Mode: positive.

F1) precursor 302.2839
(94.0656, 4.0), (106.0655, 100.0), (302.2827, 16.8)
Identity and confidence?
Ion C21H36N+, likely [M+H]+ of C21H35N; structure open. Energy setting: 27.5.
Assigned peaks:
  302.2827: precursor
  106.0655: C7H8N+
  94.0656: C6H8N+

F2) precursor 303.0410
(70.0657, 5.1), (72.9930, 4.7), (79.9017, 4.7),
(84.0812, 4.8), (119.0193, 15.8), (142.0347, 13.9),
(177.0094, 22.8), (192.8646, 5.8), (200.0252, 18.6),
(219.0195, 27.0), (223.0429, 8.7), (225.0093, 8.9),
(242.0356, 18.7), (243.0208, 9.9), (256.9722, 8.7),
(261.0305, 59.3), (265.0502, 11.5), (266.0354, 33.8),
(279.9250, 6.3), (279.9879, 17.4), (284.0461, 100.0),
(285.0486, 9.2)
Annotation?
Mass differences fit C2H2O to 261.0305. By mass alone: 70.0657 C4H8N+. Energy setting: 27.5.

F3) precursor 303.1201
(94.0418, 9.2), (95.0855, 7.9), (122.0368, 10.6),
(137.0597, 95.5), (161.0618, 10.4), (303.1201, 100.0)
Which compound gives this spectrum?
Ion C15H20NaO5+, likely [M+Na]+ of C15H20O5; structure open. Energy setting: 27.5.
Assigned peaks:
  303.1201: precursor
  137.0597: C8H9O2+
  122.0368: C7H6O2+•
  95.0855: C7H11+

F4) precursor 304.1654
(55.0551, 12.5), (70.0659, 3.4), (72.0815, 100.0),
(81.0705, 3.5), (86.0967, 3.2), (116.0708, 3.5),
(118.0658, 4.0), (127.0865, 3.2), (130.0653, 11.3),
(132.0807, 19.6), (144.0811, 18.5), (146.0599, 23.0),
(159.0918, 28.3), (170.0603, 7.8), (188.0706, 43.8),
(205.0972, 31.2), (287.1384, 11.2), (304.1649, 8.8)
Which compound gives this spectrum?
Likely Val-trp, CC(C)C(N)C(=O)NC(Cc1c[nH]c2ccccc12)C(=O)O or a close isomer (C16H21N3O3, [M+H]+). Class: Carboxylic acids and derivatives. Energy setting: 27.5.
Assigned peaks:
  304.1649: precursor
  287.1384: C16H19N2O3+ (NH3 lost)
  205.0972: C11H13N2O2+ (C5H9NO lost)
  188.0706: C11H10NO2+
  170.0603: C11H8NO+
  159.0918: C10H11N2+
  146.0599: C9H8NO+
  144.0811: C10H10N+
  132.0807: C9H10N+
  130.0653: C9H8N+
  118.0658: C8H8N+
  72.0815: C4H10N+
  55.0551: C4H7+
Chance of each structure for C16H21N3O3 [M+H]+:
  Val-trp, CC(C)C(N)C(=O)NC(Cc1c[nH]c2ccccc12)C(=O)O 85%
  none of these 15%

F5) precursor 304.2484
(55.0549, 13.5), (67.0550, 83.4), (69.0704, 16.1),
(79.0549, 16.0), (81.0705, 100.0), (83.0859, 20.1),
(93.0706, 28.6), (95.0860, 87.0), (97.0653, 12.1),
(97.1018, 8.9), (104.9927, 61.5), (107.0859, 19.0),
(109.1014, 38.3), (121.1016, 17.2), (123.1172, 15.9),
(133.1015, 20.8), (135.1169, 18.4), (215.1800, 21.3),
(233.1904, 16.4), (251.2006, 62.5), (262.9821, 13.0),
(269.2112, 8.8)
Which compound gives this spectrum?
Ion C16H34NO4+, likely [M+NH4]+ of C16H30O4; structure open. Energy setting: 27.5.
Assigned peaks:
  269.2112: C16H29O3+ (H2O + NH3 lost)
  251.2006: C16H27O2+ (2 H2O + NH3 lost)
  233.1904: C16H25O+ (H9NO3 lost)
  215.1800: C16H23+ (H11NO4 lost)
  135.1169: C10H15+
  133.1015: C10H13+
  123.1172: C9H15+
  121.1016: C9H13+
  109.1014: C8H13+
  107.0859: C8H11+
  97.1018: C7H13+
  97.0653: C6H9O+
  95.0860: C7H11+
  93.0706: C7H9+
  83.0859: C6H11+
  81.0705: C6H9+
  79.0549: C6H7+
  69.0704: C5H9+
  67.0550: C5H7+
  55.0549: C4H7+

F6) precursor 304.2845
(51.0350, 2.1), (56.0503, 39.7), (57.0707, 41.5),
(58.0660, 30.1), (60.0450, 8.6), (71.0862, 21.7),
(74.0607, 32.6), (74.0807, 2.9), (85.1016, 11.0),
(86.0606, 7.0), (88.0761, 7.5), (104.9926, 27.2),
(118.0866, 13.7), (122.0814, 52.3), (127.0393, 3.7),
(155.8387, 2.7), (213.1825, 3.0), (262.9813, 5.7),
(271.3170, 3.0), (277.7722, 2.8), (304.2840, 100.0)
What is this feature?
Ion C17H38NO3+, likely [M+H]+ of C17H37NO3; structure open. Energy setting: 27.5.
Assigned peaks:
  304.2840: precursor
  122.0814: C4H12NO3+
  118.0866: C5H12NO2+
  88.0761: C4H10NO+
  86.0606: C4H8NO+
  85.1016: C6H13+
  74.0607: C3H8NO+
  71.0862: C5H11+
  60.0450: C2H6NO+
  58.0660: C3H8N+
  57.0707: C4H9+
  56.0503: C3H6N+
Chance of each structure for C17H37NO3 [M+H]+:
  N,N-bis(2-hydroxyethyl)tridecan-1-amine oxide, CCCCCCCCCCCCC[N+]([O-])(CCO)CCO 51%
  CCCCCCCCCCCC(C)[N+]([O-])(CCO)CCO (in silico) 3%
  none of these 46%

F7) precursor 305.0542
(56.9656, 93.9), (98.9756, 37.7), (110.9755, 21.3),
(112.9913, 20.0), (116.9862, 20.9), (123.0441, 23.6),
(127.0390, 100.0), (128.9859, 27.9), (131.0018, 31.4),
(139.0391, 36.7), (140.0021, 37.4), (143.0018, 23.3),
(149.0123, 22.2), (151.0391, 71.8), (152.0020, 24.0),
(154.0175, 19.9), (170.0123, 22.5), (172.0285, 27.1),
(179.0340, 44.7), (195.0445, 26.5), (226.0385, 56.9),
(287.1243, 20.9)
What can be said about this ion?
Mass differences fit C6H10O5 to 143.0018. By mass alone: 139.0391 C7H7O3+, 127.0390 C6H7O3+, 123.0441 C7H7O2+. Energy setting: 27.5.

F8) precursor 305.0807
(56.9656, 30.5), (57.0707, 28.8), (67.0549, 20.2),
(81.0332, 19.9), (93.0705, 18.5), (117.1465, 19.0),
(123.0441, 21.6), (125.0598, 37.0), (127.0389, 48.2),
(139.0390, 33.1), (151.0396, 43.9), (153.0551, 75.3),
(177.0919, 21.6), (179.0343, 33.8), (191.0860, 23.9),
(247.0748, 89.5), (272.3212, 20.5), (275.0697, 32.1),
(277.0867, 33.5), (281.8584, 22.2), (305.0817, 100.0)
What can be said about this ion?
Best ion formula, uncertain: C19H13O4+. Energy setting: 27.5.

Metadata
Source given for the study: Ginkgo biloba
Acquired on: Q Exactive
Study: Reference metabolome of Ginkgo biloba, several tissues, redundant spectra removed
